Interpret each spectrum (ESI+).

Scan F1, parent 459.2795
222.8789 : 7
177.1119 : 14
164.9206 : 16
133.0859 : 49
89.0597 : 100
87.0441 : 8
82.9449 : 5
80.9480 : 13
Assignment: Tentatively decaethylene glycol, OCCOCCOCCOCCOCCOCCOCCOCCOCCOCCO (C20H42O11, [M+H]+). Likely class: Organooxygen compounds. Retention time: 0.5 min.
Candidates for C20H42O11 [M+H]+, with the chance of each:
0.65 decaethylene glycol, OCCOCCOCCOCCOCCOCCOCCOCCOCCOCCO
0.35 other
Annotated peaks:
87.0441: C4H7O2+
89.0597: C4H9O2+

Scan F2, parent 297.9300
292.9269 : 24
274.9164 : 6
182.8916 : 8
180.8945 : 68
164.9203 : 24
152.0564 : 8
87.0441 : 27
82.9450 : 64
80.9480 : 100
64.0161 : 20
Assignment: Likely inorganic or metal-containing ion. Retention time: 0.4 min.

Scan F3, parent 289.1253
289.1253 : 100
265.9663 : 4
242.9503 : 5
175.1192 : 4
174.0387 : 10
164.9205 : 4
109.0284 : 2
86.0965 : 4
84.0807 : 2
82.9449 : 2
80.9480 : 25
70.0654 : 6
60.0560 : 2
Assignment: Small ions: 109.0284 C6H5O2+, 86.0965 C5H12N+, 84.0807 C5H10N+, 70.0654 C4H8N+. Often a marker: 70.0654 (proline immonium); isomers are possible. No confident formula. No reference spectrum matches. Retention time: 0.4 min.

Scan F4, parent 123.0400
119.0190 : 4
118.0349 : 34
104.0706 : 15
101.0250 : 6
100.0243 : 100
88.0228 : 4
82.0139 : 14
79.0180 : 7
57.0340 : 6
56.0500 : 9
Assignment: Probably not a sample metabolite as such: magnesium adduct ion, MgC4H7N2O+. A better scan would help confirm this. Retention time: 0.4 min.

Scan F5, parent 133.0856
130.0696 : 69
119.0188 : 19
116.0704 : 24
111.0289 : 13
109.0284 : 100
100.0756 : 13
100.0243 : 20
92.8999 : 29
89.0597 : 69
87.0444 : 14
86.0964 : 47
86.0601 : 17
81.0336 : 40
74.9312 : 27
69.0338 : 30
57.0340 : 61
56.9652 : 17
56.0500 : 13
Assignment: Mass differences fit C2H6O to 87.0444. Small ions: 89.0597 C4H9O2+, 87.0444 C4H7O2+, 86.0601 C4H8NO+, 57.0340 C3H5O+, 56.0500 C3H6N+. Often a marker: 89.0597 (polyethylene glycol unit); isomers are possible. No confident formula. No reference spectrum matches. Retention time: 0.5 min.

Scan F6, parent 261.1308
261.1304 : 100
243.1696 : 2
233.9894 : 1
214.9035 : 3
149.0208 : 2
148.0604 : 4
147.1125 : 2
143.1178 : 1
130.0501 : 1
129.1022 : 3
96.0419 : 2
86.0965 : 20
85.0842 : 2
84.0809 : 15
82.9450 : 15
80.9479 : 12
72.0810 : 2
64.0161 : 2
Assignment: Small ions: 143.1178 C7H15N2O+, 129.1022 C6H13N2O+, 86.0965 C5H12N+, 84.0809 C5H10N+, 72.0810 C4H10N+. Often a marker: 86.0965 (leucine or isoleucine immonium), 84.0809 (lysine or pipecolate immonium); isomers are possible. No confident formula. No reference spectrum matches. Retention time: 0.4 min.

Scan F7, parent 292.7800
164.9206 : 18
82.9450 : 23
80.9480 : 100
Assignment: Likely inorganic or metal-containing ion. Retention time: 0.4 min.

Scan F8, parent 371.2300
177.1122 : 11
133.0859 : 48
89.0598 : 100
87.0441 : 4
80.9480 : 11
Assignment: Likely Octaethylene glycol, OCCOCCOCCOCCOCCOCCOCCOCCO or a close isomer (C16H34O9, [M+H]+). Retention time: 0.5 min.
Candidates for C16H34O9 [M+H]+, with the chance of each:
0.45 Octaethylene glycol, OCCOCCOCCOCCOCCOCCOCCOCCO
0.55 other
Annotated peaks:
87.0441: C4H7O2+
89.0598: C4H9O2+

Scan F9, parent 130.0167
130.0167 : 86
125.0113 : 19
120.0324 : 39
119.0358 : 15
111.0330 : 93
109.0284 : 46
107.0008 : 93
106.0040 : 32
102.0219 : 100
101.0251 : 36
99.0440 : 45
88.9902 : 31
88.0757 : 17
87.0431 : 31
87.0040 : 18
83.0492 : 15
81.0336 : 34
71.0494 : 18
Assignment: Mass differences fit CO to 102.0219. Small ions: 83.0492 C5H7O+, 81.0336 C5H5O+. No confident formula. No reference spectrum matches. Retention time: 0.5 min.

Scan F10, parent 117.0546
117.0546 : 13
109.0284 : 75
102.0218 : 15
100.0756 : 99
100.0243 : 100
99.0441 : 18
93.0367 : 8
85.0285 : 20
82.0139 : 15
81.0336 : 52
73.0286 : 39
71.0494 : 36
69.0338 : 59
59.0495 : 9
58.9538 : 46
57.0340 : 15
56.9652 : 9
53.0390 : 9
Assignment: Ion C5H9O3+, likely [M+H]+ of C5H8O3; structure open. Retention time: 0.5 min.

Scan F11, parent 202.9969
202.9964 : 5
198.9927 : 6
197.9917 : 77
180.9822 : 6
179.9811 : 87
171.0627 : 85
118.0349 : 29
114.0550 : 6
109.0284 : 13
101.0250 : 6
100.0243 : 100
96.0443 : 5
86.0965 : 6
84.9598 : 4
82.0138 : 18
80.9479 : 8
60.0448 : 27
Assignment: Probably not a sample metabolite as such: magnesium adduct ion, MgC4H7N2O4S+. Retention time: 0.5 min.

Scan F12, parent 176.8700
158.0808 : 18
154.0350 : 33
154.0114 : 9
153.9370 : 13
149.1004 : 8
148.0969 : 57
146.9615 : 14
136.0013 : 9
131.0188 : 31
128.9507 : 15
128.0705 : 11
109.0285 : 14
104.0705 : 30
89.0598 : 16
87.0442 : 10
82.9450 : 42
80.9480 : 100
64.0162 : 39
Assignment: Likely inorganic or metal-containing ion. A better scan would help confirm this. Retention time: 0.5 min.

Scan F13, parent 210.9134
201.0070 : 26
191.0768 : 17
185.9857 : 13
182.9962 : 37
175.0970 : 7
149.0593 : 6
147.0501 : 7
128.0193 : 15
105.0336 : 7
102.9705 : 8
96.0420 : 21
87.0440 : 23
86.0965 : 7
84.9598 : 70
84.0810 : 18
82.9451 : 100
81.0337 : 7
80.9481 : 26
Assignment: No confident formula. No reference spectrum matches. Retention time: 0.4 min.

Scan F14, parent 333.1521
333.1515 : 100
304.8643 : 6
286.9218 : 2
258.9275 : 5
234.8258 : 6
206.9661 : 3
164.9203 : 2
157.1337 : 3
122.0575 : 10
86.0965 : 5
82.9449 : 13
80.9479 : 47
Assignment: Small ions: 157.1337 C8H17N2O+, 86.0965 C5H12N+. No confident formula. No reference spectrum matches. Retention time: 0.5 min.

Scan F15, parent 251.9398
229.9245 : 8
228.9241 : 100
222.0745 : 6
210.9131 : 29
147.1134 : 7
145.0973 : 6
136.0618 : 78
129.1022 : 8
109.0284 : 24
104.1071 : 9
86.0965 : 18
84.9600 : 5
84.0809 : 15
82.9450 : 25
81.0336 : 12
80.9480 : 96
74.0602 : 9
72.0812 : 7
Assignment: Likely inorganic or metal-containing ion. A better scan would help confirm this. Retention time: 0.4 min.

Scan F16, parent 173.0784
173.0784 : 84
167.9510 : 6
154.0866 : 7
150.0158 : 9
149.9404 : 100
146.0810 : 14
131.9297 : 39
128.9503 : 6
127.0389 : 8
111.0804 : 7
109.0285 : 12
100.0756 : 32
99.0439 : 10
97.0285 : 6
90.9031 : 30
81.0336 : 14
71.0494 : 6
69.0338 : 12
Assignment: Best ion formula, uncertain: C6H14NaO4+. Much of the strong signal is not assigned to this ion. Retention time: 0.5 min.

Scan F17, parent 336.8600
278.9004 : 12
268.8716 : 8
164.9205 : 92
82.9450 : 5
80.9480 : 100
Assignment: Likely inorganic or metal-containing ion. Retention time: 0.4 min.

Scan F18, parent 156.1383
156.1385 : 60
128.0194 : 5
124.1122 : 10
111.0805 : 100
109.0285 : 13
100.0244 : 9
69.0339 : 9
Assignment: Ion C9H18NO+, likely [M+H]+ of C9H17NO; structure open. Retention time: 0.5 min.
Annotated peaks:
69.0339: C4H5O+ (C5H13N lost)
111.0805: C7H11O+ (C2H7N lost)
124.1122: C8H14N+ (CH4O lost)
156.1385: C9H18NO+ (precursor)

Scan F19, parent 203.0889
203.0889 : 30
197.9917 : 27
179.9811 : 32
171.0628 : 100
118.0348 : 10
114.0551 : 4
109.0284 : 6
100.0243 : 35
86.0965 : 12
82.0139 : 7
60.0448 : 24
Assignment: Mass differences fit CH4O to 171.0628. Small ions: 60.0448 C2H6NO+. No confident formula. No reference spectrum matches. Retention time: 0.5 min.

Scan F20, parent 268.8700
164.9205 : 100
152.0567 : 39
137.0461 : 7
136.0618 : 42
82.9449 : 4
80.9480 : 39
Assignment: Likely inorganic or metal-containing ion. A better scan would help confirm this. Retention time: 0.4 min.

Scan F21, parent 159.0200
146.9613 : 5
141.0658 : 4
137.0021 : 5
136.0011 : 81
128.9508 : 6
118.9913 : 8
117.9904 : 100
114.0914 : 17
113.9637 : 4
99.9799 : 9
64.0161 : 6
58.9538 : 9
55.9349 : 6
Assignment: Likely inorganic or metal-containing ion. A better scan would help confirm this. Retention time: 0.5 min.

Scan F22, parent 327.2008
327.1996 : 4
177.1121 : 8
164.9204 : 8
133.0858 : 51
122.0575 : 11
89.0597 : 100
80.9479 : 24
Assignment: [M+H]+ of C14H30O8, probably heptaethylene glycol, OCCOCCOCCOCCOCCOCCOCCO. Likely class: Organooxygen compounds. Retention time: 0.5 min.
Candidates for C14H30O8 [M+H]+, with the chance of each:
0.71 heptaethylene glycol, OCCOCCOCCOCCOCCOCCOCCO
0.29 other
Annotated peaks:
89.0597: C4H9O2+ (*CCOCCO)
327.1996: C14H31O8+ (precursor)

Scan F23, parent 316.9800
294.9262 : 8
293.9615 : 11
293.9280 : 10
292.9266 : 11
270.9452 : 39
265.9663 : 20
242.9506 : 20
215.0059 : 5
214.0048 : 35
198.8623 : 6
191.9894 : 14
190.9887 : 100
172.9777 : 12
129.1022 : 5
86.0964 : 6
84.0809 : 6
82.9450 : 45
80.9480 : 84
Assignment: Likely inorganic or metal-containing ion. Retention time: 0.5 min.

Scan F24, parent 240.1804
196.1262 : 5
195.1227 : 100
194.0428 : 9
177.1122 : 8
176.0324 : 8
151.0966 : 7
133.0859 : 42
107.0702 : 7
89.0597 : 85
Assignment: [M+NH4]+ of C10H22O5, probably 3,6,9,12-Tetraoxatetradecan-1-ol, CCOCCOCCOCCOCCO. Likely class: Organooxygen compounds. Retention time: 0.5 min.
Candidates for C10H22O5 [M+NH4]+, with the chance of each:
0.72 3,6,9,12-Tetraoxatetradecan-1-ol, CCOCCOCCOCCOCCO
0.28 other
Annotated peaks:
89.0597: C4H9O2+ (C6H17NO3 lost)
107.0702: C4H11O3+ (*OCCOCCO)
151.0966: C6H15O4+ (*OCCOCCOCCO)
195.1227: C8H19O5+ (C2H7N lost)

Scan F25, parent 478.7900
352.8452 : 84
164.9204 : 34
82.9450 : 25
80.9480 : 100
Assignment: Likely inorganic or metal-containing ion. Retention time: 0.4 min.

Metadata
Source given for the study: environmental samples
MS platform: Q Exactive
Preparation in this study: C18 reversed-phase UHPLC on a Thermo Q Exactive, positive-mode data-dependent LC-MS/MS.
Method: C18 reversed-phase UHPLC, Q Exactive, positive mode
Project: EMP 500 Metabolomics
Keywords: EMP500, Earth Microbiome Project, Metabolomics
